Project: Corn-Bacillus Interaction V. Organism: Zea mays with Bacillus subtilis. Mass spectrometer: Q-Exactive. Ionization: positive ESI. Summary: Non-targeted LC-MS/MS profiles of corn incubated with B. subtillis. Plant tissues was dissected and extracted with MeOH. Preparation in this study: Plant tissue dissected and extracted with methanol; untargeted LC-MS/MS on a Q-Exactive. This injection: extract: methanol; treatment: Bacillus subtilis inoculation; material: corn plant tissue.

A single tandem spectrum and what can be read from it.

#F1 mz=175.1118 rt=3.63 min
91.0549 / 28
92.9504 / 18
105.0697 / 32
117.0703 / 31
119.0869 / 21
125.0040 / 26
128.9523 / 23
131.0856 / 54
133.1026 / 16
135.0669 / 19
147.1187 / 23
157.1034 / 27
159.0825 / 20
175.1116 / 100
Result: Composition C12H15O+; not identified further. May be an in-source fragment.
